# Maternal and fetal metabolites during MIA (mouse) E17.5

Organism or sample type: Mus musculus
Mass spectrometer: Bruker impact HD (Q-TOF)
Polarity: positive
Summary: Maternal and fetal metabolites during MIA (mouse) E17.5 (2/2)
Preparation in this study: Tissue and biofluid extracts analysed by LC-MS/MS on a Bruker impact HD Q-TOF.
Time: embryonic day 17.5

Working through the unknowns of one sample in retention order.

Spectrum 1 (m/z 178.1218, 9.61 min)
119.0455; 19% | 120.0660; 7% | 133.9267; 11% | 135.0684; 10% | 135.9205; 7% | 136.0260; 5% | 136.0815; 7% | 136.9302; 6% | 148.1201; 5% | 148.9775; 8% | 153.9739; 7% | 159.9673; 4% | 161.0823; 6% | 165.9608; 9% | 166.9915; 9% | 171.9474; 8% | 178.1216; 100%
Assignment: Best ion formula, uncertain: C11H16NO+. This scan alone may not settle the call.

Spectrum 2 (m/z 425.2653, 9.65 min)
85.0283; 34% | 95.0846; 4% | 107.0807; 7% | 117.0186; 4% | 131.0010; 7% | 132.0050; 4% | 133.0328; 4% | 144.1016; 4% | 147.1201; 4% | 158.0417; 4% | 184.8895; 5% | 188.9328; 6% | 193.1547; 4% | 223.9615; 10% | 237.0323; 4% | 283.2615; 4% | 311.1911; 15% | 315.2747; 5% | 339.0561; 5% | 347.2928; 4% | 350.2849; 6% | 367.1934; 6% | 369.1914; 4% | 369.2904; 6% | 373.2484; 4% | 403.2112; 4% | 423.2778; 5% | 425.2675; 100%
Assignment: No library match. No formula scored well. By mass alone: 107.0807 C3H11N2O2+, 95.0846 C7H11+, 85.0283 C4H5O2+.

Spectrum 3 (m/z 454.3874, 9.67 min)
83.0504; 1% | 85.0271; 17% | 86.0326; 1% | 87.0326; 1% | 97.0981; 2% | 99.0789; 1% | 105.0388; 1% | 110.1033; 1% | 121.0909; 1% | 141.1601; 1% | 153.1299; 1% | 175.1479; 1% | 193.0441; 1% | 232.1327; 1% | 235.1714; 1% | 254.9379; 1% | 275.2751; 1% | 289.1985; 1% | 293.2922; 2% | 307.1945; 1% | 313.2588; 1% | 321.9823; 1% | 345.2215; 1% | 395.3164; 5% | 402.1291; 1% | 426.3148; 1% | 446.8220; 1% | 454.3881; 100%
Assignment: Fragments: 99.0789 C6H11O+, 85.0271 C4H5O2+. Best ion formula, uncertain: C27H52NO4+.

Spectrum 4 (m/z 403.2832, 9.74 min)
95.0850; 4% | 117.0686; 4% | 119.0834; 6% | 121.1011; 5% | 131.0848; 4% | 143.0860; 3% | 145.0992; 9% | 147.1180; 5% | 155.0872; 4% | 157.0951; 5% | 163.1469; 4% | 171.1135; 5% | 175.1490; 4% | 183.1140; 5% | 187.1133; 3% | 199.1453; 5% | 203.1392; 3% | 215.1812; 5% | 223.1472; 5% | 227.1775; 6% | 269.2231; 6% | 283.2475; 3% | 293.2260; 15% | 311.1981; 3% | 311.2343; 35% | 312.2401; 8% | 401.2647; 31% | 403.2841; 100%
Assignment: Assigned ions: 311.2343 C22H31O+, 293.2260 C22H29+, 227.1775 C17H23+. Best ion formula, uncertain: C25H39O4+.

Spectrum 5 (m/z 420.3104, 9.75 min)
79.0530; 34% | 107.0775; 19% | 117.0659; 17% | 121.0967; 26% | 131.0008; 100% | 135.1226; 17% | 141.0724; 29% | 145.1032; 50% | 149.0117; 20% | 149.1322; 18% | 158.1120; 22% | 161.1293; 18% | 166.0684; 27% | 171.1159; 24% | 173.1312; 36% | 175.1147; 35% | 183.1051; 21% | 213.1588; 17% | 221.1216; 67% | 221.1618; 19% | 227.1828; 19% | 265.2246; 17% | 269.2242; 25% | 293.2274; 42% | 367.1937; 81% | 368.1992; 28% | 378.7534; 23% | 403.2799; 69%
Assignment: Best ion formula, uncertain: C25H42NO4+. Some main peaks are unassigned, so the spectrum may be mixed.

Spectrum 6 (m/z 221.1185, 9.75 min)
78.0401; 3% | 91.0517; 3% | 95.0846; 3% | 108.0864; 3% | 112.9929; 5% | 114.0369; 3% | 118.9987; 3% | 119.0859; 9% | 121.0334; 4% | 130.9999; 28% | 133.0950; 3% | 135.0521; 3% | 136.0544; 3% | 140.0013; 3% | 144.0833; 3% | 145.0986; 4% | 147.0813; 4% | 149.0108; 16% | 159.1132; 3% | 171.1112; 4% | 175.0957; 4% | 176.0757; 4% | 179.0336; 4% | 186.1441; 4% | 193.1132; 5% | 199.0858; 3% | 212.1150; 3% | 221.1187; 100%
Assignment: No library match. No formula scored well.

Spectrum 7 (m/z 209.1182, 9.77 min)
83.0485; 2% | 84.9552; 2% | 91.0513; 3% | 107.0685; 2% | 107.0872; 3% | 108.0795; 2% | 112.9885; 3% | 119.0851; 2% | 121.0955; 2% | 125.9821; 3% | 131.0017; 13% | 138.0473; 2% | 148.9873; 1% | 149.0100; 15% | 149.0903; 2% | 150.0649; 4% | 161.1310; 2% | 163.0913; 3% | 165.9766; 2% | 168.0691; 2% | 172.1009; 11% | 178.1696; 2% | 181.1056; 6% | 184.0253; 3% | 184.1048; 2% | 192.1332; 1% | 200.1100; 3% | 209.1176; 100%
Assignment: Best ion formula, uncertain: C12H17O3+. This spectrum alone may not be enough to confirm it.

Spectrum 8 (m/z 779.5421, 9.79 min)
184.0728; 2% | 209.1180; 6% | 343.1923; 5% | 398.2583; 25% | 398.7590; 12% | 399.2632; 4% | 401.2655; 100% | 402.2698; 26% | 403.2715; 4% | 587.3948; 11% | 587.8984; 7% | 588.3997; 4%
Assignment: A weak lead: MG 20:4, C23H38O4, [2M+Na]+. Another ion of the same compound would help confirm this.

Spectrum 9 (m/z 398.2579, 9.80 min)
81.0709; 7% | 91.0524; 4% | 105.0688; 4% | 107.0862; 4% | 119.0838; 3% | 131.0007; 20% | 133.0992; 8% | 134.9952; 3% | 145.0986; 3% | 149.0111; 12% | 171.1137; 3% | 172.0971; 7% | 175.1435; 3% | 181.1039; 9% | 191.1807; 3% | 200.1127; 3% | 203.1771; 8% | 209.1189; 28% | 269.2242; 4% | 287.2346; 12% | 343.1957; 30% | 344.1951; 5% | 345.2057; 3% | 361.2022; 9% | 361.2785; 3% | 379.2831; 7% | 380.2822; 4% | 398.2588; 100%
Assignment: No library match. No formula scored well. By mass alone: 105.0688 C8H9+.

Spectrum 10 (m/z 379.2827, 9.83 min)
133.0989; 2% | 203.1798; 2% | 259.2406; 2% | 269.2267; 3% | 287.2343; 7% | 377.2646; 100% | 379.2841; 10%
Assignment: The ion is C23H39O4+. This scan alone may not settle the call. Some main peaks are unassigned, so the spectrum may be mixed.

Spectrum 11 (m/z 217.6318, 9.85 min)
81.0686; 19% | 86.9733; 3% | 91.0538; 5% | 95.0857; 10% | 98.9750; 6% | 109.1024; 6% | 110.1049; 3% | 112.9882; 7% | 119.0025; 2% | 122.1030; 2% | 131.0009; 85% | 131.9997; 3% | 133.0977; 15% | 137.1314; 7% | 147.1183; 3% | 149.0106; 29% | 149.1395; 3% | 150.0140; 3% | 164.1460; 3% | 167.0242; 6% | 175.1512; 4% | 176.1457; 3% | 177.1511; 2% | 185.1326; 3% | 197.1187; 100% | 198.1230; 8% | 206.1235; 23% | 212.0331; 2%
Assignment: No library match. No formula scored well.

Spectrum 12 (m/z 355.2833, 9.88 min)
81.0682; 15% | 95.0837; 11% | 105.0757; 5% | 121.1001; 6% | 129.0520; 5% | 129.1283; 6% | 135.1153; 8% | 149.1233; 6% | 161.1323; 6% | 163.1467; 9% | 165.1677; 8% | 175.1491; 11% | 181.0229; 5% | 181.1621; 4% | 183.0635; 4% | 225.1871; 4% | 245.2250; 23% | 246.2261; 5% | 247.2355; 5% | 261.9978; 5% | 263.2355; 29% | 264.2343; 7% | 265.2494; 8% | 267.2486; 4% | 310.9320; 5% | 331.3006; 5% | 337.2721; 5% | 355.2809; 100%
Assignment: Fragment formulas: 263.2355 C18H31O+, 245.2250 C18H29+, 163.1467 C12H19+, 161.1323 C12H17+, 135.1153 C10H15+, 121.1001 C9H13+. Probably MG 18:2, C21H38O4, as [M+H]+.

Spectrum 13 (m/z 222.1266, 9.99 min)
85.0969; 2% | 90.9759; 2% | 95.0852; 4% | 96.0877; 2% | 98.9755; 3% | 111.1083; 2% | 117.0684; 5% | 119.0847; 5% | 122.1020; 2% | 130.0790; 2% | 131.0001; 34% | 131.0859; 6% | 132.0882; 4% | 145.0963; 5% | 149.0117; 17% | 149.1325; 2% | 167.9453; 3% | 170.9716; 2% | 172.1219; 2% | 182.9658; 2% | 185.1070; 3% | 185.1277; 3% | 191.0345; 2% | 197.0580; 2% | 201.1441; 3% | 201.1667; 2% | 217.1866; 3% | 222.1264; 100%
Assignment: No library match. No formula scored well. By mass alone: 149.1325 C11H17+, 145.0963 C6H13N2O2+, 95.0852 C7H11+.

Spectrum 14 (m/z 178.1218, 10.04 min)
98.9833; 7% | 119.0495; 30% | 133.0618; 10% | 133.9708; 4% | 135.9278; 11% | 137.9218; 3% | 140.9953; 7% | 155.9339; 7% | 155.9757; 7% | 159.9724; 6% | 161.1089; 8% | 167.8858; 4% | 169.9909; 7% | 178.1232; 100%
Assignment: Best ion formula, uncertain: C11H16NO+. This scan alone may not settle the call.

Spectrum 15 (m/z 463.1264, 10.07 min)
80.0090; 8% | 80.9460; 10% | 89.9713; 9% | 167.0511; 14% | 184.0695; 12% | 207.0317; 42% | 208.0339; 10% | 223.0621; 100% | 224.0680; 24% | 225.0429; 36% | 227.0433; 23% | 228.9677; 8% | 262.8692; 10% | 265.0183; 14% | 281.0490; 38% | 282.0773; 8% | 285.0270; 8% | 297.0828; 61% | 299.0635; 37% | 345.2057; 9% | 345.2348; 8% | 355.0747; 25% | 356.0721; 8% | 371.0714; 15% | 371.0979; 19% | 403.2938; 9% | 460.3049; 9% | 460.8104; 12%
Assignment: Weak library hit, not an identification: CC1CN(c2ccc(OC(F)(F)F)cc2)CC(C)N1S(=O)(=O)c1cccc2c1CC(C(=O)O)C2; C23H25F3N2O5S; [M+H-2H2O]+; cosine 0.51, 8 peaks. No formula scored well.

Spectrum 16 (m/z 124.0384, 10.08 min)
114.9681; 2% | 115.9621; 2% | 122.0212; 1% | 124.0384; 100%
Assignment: Best ion formula, uncertain: C6H6NO2+. This scan alone may not settle the call.

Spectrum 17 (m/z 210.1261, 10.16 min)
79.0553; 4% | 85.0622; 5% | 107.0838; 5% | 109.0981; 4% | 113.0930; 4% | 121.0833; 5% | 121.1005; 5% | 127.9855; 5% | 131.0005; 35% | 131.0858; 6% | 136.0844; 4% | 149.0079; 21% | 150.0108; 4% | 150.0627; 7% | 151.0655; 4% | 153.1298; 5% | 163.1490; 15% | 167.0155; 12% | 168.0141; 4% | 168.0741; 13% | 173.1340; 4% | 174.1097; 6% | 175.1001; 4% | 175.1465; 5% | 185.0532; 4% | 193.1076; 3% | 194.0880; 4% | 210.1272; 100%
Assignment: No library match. No formula scored well. By mass alone: 121.1005 C9H13+.

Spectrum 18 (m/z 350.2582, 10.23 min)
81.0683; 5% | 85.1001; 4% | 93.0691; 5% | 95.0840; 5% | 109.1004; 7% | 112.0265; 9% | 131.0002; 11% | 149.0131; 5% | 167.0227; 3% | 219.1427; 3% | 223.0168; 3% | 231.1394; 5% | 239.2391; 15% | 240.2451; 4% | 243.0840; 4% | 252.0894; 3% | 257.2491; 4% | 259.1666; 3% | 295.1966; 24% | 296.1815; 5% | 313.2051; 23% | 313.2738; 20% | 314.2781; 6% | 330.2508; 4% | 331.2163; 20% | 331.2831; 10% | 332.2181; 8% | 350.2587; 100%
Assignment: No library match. No formula scored well. Precursor loses HF to 330.2508. By mass alone: 109.1004 C8H13+, 93.0691 C7H9+, 85.1001 C6H13+.

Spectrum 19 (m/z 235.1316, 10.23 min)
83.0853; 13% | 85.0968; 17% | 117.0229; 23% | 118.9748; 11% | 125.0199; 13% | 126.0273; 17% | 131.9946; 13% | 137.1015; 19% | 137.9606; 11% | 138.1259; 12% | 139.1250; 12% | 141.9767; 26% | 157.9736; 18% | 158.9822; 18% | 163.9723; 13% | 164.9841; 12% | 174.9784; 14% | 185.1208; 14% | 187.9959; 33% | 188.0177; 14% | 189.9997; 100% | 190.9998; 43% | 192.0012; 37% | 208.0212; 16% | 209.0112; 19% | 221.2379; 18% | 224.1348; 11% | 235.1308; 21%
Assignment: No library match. No formula scored well. By mass alone: 83.0853 C6H11+.
